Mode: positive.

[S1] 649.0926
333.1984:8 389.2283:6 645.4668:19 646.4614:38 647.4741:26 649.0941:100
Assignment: Likely inorganic or metal-containing ion. A better scan would help confirm this. Confidence 0.73. It comes off at 9.9 min.

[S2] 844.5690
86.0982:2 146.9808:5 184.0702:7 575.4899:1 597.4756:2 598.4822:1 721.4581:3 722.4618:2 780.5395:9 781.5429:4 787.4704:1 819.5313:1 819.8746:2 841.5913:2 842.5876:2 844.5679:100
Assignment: Ion formula probably C45H83NO11P+. A better scan would help confirm this. Confidence 0.71. It comes off at 10.0 min.
Fragment ions: 146.9808 C3HNO6+•; 575.4899 C33H67O7+; 597.4756 C35H65O7+; 721.4581 C36H68NO11P+•; 780.5395 C40H79NO11P+; 844.5679 C45H83NO11P+ precursor

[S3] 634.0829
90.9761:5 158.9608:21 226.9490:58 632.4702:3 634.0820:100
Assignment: Likely inorganic or metal-containing ion. Confidence 0.80. It comes off at 10.0 min.

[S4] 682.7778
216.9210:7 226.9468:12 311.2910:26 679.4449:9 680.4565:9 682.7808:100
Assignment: Likely inorganic or metal-containing ion. A better scan would help confirm this. Confidence 0.77. It comes off at 10.1 min.

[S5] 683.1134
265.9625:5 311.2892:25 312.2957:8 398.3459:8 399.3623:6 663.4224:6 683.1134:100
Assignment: Likely inorganic or metal-containing ion. A better scan would help confirm this. Confidence 0.73. It comes off at 10.1 min.

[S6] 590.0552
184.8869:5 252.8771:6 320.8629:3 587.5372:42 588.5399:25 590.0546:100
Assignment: Likely inorganic or metal-containing ion. Confidence 0.80. It comes off at 10.2 min.

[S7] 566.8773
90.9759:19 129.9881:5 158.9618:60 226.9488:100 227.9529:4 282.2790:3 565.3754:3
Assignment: Likely inorganic or metal-containing ion. Confidence 0.80. It comes off at 10.2 min.

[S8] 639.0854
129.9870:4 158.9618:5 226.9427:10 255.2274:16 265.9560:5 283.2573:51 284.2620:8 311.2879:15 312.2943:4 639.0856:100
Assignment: Likely inorganic or metal-containing ion. A better scan would help confirm this. Confidence 0.78. It comes off at 10.3 min.

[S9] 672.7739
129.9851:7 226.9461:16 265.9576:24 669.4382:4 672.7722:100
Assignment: Likely inorganic or metal-containing ion. Confidence 0.80. It comes off at 10.4 min.

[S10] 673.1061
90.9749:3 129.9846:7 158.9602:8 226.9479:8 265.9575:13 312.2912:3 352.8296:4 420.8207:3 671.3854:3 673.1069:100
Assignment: Likely inorganic or metal-containing ion. Confidence 0.80. It comes off at 10.5 min.

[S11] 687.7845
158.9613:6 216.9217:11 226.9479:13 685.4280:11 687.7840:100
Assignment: Likely inorganic or metal-containing ion. Confidence 0.80. It comes off at 10.5 min.

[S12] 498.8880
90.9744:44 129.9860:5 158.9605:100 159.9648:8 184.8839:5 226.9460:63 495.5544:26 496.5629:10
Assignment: Likely inorganic or metal-containing ion. Confidence 0.80. It comes off at 10.5 min.

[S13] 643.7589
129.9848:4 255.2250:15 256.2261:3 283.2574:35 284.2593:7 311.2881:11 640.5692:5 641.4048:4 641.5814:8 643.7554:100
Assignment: Likely inorganic or metal-containing ion. A better scan would help confirm this. Confidence 0.78. It comes off at 10.6 min.

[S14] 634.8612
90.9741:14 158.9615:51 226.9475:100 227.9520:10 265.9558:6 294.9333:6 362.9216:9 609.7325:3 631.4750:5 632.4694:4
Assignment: Likely inorganic or metal-containing ion. Confidence 0.80. It comes off at 10.6 min.

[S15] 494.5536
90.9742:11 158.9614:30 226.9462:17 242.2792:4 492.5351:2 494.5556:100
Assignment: Likely inorganic or metal-containing ion. Confidence 0.80. It comes off at 10.6 min.

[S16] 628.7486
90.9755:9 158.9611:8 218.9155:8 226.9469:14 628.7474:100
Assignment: Likely inorganic or metal-containing ion. Confidence 0.80. It comes off at 10.6 min.

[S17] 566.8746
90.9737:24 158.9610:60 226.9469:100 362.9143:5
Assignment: Likely inorganic or metal-containing ion. Confidence 0.80. It comes off at 10.6 min.

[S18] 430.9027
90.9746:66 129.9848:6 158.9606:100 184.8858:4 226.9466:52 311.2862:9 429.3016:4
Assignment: Likely inorganic or metal-containing ion. Confidence 0.80. It comes off at 10.6 min.

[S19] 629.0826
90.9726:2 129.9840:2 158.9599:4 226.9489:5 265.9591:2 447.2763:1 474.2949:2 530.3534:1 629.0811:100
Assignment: Likely inorganic or metal-containing ion. A better scan would help confirm this. Confidence 0.78. It comes off at 10.7 min.

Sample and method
Organism: Mus musculus
MS platform: impact
Preparation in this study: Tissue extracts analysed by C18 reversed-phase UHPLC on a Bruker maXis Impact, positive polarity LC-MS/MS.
Sample metadata: treatment: Trichomonas colonization; material: uterus; method: C18 RP-UHPLC positive maXis Impact
Tags: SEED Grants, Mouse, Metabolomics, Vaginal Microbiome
